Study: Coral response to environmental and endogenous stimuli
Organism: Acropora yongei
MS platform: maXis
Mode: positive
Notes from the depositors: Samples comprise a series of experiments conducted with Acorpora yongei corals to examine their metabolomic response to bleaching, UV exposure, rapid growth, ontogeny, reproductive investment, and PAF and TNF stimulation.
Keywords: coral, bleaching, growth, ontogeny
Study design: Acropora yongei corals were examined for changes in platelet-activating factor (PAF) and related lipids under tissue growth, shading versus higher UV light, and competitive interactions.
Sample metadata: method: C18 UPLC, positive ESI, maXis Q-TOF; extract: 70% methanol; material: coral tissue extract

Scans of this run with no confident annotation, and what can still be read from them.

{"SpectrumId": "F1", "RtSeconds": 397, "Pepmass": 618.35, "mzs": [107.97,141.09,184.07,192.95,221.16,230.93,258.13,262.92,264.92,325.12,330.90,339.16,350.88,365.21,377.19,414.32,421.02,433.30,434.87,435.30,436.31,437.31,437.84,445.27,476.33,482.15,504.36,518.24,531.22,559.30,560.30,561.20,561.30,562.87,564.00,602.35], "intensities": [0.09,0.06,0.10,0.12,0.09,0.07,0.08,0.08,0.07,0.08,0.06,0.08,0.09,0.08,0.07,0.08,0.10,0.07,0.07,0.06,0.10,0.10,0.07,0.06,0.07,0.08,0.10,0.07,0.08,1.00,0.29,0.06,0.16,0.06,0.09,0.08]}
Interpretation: A weak lead: LPC 24:6, C32H54NO7P, [M+Na]+. Another ion of the same compound would help confirm this. (p = 0.53)

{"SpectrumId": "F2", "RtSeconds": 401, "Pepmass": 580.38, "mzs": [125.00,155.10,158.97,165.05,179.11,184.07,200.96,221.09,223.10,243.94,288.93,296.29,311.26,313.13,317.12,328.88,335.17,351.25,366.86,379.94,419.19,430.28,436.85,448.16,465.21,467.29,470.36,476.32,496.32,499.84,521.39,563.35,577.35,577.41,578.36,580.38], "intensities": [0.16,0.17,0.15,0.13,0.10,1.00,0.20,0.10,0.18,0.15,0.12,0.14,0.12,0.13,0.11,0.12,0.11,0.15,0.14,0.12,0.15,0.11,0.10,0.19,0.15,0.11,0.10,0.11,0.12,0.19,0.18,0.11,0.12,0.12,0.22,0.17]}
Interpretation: Tentative composition C32H55NO6P+. This scan alone may not settle the call. (p = 0.71)

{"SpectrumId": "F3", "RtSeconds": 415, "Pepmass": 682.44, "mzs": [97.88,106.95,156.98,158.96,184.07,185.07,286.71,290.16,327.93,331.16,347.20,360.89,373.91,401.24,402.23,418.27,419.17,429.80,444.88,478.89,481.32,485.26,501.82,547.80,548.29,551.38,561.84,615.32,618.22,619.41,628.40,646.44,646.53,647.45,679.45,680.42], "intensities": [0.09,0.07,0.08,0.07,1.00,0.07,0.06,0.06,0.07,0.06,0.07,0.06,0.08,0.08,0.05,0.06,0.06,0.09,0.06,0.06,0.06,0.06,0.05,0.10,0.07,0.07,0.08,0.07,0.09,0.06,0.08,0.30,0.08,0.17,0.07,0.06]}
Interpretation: Tentative composition C37H65NO8P+.

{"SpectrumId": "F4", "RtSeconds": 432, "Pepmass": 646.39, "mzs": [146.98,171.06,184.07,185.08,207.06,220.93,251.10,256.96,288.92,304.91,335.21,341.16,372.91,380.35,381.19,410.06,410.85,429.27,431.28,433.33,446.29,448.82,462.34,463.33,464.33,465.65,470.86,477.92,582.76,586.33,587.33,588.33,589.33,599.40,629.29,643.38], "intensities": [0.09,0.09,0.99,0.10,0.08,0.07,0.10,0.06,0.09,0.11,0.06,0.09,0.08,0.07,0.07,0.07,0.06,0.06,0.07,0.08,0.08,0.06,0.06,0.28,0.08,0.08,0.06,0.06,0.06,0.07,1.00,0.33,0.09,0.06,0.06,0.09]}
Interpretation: Tentative composition C34H58NNaO7P+. Another ion of the same compound would help confirm this. (p = 0.69)

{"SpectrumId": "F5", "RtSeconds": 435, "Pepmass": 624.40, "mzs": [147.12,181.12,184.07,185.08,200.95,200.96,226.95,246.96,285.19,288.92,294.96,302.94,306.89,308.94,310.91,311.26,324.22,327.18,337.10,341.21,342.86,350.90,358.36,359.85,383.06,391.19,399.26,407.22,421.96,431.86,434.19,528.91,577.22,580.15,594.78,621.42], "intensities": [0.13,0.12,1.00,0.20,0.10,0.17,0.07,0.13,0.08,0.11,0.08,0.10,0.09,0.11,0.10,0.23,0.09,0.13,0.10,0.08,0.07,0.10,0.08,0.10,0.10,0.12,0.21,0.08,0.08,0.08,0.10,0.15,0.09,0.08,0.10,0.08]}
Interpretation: Tentative composition C34H59NO7P+. (p = 0.65)

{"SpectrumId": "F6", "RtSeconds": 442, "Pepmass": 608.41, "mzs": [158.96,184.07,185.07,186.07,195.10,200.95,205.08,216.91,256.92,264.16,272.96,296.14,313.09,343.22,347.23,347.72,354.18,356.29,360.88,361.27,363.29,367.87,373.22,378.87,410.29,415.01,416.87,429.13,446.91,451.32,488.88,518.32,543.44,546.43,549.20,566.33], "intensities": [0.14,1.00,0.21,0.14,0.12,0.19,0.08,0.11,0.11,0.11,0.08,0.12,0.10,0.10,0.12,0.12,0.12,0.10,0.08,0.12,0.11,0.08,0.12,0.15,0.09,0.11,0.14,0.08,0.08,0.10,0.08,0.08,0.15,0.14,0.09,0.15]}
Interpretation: A weak lead: LPC 26:5, C34H60NO7P, [M+H-H2O]+. This scan alone may not settle the call. (p = 0.68)

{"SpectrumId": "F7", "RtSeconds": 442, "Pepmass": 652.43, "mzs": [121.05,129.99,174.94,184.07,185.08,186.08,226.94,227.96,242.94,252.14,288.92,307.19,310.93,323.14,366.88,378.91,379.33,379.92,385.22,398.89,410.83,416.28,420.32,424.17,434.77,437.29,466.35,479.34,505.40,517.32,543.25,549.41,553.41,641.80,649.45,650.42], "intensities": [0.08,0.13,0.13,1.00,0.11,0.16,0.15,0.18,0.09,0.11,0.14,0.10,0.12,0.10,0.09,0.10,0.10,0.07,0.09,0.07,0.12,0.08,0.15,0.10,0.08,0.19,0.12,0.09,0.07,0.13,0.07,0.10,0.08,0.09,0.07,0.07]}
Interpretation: A weak lead: PC 28:4, C36H64NO8P, [M+H-H2O]+.

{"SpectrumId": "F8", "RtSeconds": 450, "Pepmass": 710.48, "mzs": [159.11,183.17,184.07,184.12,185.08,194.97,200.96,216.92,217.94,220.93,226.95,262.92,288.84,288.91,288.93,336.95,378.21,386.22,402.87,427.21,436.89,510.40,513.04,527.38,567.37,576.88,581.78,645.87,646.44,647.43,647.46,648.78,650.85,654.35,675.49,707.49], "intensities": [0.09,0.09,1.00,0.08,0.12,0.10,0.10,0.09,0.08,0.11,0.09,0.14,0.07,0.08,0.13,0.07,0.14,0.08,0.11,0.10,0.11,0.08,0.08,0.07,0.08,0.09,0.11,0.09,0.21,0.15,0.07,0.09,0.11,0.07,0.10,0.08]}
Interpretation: Tentative composition C39H69NO8P+.

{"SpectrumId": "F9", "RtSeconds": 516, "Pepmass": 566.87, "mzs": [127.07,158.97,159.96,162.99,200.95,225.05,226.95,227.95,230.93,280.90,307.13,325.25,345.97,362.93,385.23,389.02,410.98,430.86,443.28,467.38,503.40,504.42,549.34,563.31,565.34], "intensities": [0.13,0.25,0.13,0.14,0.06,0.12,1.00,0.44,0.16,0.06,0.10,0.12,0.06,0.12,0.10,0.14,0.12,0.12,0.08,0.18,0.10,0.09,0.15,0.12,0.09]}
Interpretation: Likely inorganic or metal-containing ion. This scan alone may not settle the call. (p = 0.78)

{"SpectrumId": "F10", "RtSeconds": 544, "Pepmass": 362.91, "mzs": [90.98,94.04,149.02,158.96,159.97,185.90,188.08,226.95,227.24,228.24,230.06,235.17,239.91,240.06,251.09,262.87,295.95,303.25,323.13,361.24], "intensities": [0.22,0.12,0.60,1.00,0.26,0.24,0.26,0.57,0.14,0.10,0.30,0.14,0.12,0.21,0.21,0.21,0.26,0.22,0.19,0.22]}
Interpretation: Likely inorganic or metal-containing ion. This scan alone may not settle the call. (p = 0.73)

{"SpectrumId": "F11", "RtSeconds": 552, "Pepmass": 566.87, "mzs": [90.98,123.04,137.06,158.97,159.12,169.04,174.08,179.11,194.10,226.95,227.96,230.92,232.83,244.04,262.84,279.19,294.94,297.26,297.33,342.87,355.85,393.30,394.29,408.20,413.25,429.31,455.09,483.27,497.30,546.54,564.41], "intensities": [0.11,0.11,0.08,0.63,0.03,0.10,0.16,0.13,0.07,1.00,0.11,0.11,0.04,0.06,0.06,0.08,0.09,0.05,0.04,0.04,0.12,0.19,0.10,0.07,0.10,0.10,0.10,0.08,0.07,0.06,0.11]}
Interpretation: Likely inorganic or metal-containing ion. This scan alone may not settle the call. (p = 0.75)

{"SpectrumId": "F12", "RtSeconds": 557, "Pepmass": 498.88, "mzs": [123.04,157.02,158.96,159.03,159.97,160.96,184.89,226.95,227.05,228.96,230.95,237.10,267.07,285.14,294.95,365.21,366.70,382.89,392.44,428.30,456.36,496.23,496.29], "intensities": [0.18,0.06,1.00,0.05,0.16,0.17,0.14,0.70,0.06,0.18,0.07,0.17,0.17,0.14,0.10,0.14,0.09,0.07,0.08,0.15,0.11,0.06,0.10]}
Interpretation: Likely inorganic or metal-containing ion. This scan alone may not settle the call. (p = 0.75)

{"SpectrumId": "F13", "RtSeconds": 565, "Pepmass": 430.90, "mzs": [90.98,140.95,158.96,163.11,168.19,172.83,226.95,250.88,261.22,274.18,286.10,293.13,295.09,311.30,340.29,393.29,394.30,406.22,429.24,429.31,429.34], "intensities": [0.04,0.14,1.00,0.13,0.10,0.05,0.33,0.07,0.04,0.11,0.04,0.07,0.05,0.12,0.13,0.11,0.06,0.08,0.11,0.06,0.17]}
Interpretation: Likely inorganic or metal-containing ion. This scan alone may not settle the call. (p = 0.78)

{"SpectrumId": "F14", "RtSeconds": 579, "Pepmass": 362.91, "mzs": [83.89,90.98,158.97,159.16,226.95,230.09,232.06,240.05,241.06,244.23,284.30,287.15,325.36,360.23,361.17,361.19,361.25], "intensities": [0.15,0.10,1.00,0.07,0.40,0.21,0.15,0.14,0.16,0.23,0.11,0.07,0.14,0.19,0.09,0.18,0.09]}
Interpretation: Likely inorganic or metal-containing ion. This scan alone may not settle the call. (p = 0.73)

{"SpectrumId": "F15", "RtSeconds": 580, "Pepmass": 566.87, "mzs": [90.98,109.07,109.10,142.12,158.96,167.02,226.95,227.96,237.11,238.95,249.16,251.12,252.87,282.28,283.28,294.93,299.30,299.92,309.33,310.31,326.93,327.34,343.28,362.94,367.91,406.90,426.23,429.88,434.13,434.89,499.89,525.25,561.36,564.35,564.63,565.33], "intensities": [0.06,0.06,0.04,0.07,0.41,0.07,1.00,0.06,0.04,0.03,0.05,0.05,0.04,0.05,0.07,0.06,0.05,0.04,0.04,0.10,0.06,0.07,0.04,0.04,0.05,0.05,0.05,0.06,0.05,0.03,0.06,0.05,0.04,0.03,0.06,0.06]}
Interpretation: Likely inorganic or metal-containing ion. This scan alone may not settle the call. (p = 0.72)
